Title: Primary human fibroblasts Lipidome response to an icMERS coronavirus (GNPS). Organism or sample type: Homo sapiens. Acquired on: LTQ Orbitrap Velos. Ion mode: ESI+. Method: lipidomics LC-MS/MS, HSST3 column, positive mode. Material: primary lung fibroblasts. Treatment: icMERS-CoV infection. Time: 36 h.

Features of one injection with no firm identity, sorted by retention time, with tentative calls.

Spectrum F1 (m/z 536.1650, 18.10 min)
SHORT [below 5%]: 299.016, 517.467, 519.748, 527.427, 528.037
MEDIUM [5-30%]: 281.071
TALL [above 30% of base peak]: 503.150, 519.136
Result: Reads as siloxane background ion. A better scan would help confirm this.

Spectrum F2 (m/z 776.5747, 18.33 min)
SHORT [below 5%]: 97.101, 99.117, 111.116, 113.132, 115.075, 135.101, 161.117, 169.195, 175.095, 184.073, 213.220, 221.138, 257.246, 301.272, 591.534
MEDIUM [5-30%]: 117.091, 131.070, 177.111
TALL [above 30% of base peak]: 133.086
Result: [M+NH4]+ of C38H78O14; a weak lead is CCCCCCCCCCCCOCCOCCOCCOCCOCCOCCOCCOCCOCCOCCOCCOCCOCCO or something close to it. Likely class: Organooxygen compounds.
Structure candidates for C38H78O14 [M+NH4]+, most likely first: 34% CCCCCCCCCCCCOCCOCCOCCOCCOCCOCCOCCOCCOCCOCCOCCOCCOCCO; 66% not listed
Peaks: 97.101 C7H13+; 111.116 C8H15+; 117.091 C6H13O2+; 131.070 C6H11O3+; 133.086 C6H13O3+; 177.111 C8H17O4+

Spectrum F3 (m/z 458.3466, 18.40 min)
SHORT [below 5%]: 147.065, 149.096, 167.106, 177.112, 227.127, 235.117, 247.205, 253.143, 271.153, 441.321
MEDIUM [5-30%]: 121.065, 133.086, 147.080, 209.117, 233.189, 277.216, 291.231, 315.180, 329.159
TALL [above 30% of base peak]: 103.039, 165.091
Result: [M+NH4]+ of C25H44O6; a weak lead is CCCCCCC(C)(C)c1ccc(OCCOCCOCCOCCOCCO)cc1 or something close to it. Likely class: Benzene and substituted derivatives.
Structure candidates for C25H44O6 [M+NH4]+, most likely first: 22% CCCCCCC(C)(C)c1ccc(OCCOCCOCCOCCOCCO)cc1; 16% CCCCCCCCCc1ccc(OCCOCCOCCOCCOCCO)cc1; 62% not listed
Peaks: 103.039 C4H7O3+; 121.065 C8H9O+; 147.065 C6H11O4+; 147.080 C10H11O+; 165.091 C10H13O2+; 209.117 C12H17O3+; 233.189 C16H25O+; 247.205 C17H27O+; 315.180 C16H27O6+

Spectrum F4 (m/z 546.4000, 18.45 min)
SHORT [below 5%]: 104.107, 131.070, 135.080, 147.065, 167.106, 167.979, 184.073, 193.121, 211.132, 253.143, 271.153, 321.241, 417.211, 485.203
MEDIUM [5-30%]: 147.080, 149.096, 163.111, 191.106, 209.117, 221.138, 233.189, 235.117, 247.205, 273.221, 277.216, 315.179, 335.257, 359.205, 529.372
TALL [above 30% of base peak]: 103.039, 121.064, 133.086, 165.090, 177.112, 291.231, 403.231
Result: [M+NH4]+ of C29H52O8; a weak lead is CCCCCCCCCc1ccc(OCCOCCOCCOCCOCCOCCOCCO)cc1 or something close to it.
Structure candidates for C29H52O8 [M+NH4]+, most likely first: 11% CCCCCCCCCc1ccc(OCCOCCOCCOCCOCCOCCOCCO)cc1; 11% CCCCCCC(C)(C)c1ccc(OCCOCCOCCOCCOCCOCCOCCO)cc1; 78% not listed
Peaks: 103.039 C4H7O3+; 121.064 C8H9O+; 147.065 C6H11O4+; 147.080 C10H11O+; 149.096 C10H13O+; 163.111 C11H15O+; 165.090 C10H13O2+; 191.106 C12H15O2+; 209.117 C12H17O3+; 233.189 C16H25O+; 235.117 C10H19O6+; 247.205 C17H27O+; 273.221 C19H29O+; 277.216 C18H29O2+; 291.231 C19H31O2+; 315.179 C16H27O6+; 359.205 C18H31O7+; 403.231 C20H35O8+; 529.372 C29H53O8+ loss of NH3

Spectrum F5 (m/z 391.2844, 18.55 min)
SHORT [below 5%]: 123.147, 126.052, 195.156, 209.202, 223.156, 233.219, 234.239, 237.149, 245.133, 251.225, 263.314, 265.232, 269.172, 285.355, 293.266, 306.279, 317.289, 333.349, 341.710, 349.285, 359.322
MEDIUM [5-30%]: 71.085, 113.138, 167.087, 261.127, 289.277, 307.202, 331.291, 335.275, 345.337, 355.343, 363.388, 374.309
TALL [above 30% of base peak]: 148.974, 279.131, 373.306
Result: Tentative composition C24H39O4+. A better scan would help confirm this. Some main peaks are unassigned, so the spectrum may be mixed.

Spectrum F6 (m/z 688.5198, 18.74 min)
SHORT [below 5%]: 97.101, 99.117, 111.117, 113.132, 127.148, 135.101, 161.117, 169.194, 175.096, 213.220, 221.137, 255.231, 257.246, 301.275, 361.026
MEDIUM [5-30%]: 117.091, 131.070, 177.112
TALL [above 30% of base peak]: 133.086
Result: [M+NH4]+ of C34H70O12; a weak lead is CCCCCCCCCCCCOCCOCCOCCOCCOCCOCCOCCOCCOCCOCCOCCO or something close to it. Likely class: Organooxygen compounds.
Structure candidates for C34H70O12 [M+NH4]+, most likely first: 40% CCCCCCCCCCCCOCCOCCOCCOCCOCCOCCOCCOCCOCCOCCOCCO; 60% not listed
Peaks: 97.101 C7H13+; 111.117 C8H15+; 117.091 C6H13O2+; 131.070 C6H11O3+; 133.086 C6H13O3+; 177.112 C8H17O4+

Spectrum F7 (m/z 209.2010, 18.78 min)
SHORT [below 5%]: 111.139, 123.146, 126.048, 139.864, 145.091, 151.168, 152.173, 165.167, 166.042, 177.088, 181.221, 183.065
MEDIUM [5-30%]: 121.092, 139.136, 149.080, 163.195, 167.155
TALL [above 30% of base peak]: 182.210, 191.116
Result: The ion is C13H25N2+. A better scan would help confirm this. Some main peaks are unassigned, so the spectrum may be mixed.

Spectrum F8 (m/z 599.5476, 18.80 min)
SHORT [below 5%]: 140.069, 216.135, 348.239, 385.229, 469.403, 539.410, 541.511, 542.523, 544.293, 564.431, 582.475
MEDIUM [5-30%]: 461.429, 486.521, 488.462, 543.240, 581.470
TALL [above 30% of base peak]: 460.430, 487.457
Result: Likely formula C35H66N8 ([M+H]+, ion C35H67N8+). A better scan would help confirm this.
Structure candidates for C35H66N8 [M+H]+, most likely first: 20% CC(C)(C)CC(C)(C)Nc1nc2nc(n1)N(C1CC(C)(C)NC(C)(C)C1)CCCCCCN2C1CC(C)(C)NC(C)(C)C1; 5% Cc1nc(NC2CCCCC2)nc(N(CCCCCCN(C)C2CC(C)(C)NC(C)(C)C2)C2CC(C)(C)NC(C)(C)C2)n1; 75% not listed
Peaks: 461.429 C27H53N6+

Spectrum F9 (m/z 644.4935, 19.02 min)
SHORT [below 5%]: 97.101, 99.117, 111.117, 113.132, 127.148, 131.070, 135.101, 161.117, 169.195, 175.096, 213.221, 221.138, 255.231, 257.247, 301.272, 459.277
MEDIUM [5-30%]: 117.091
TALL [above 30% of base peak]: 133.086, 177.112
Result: [M+NH4]+ of C32H66O11; a weak lead is CCCCCCCCCCCCOCCOCCOCCOCCOCCOCCOCCOCCOCCOCCO or something close to it. Likely class: Organooxygen compounds.
Structure candidates for C32H66O11 [M+NH4]+, most likely first: 40% CCCCCCCCCCCCOCCOCCOCCOCCOCCOCCOCCOCCOCCOCCO; 60% not listed
Peaks: 97.101 C7H13+; 117.091 C6H13O2+; 131.070 C6H11O3+; 133.086 C6H13O3+; 177.112 C8H17O4+; 257.247 C16H33O2+

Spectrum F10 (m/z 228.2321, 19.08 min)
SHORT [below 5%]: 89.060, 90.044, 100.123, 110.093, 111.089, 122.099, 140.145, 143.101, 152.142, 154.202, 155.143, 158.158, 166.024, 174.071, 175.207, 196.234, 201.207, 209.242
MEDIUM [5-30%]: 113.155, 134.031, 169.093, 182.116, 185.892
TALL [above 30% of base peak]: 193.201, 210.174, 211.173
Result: Tentative composition C14H30NO+. A better scan would help confirm this. Some main peaks are unassigned, so the spectrum may be mixed.

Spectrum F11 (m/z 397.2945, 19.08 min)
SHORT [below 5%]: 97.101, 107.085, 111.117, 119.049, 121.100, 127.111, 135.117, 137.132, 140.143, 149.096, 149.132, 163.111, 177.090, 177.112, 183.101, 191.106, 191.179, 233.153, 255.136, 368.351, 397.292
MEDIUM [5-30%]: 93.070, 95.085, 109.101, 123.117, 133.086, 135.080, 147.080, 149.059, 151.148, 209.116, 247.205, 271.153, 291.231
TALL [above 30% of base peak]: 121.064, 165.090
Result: [M+H]+ of C23H40O5; a weak lead is nonoxynol 4, CCCCCCCCCc1ccc(OCCOCCOCCOCCO)cc1 or something close to it.
Peaks: 93.070 C7H9+; 95.085 C7H11+; 109.101 C8H13+; 121.064 C8H9O+; 123.117 C9H15+; 135.080 C9H11O+; 137.132 C10H17+; 147.080 C10H11O+; 149.059 C9H9O2+; 149.096 C10H13O+; 151.148 C11H19+; 165.090 C10H13O2+; 209.116 C12H17O3+; 247.205 C17H27O+; 271.153 C14H23O5+; 291.231 C19H31O2+; 397.292 C23H41O5+ (precursor)

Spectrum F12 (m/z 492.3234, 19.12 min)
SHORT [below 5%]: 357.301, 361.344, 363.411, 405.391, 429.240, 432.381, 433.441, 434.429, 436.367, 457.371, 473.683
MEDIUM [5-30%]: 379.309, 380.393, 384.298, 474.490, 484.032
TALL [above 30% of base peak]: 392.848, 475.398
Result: The ion is C28H47NO4P+. This ion alone may not settle the call. Some main peaks are unassigned, so the spectrum may be mixed.

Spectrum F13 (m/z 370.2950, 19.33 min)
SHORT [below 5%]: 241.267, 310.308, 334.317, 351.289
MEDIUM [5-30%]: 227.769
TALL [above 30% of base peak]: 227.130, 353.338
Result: The ion is C21H40NO4+. A better scan would help confirm this. Some main peaks are unassigned, so the spectrum may be mixed.

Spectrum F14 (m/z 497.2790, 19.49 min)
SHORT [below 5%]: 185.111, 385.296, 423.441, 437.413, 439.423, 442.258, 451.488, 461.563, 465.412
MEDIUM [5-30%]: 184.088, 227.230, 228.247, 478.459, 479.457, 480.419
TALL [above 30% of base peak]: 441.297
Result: Tentative composition C28H43NaO4P+. This ion alone may not settle the call.

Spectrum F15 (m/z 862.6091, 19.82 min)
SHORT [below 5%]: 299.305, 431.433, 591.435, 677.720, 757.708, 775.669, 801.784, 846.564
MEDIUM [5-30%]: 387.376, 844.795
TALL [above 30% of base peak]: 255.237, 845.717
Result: Tentative composition C42H88NO16+. A better scan would help confirm this. Some main peaks are unassigned, so the spectrum may be mixed.

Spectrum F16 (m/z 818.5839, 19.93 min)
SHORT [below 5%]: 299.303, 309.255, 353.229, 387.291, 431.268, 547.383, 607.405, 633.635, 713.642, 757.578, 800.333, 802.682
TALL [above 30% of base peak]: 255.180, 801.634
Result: The ion is C40H84NO15+. A better scan would help confirm this. Some main peaks are unassigned, so the spectrum may be mixed.
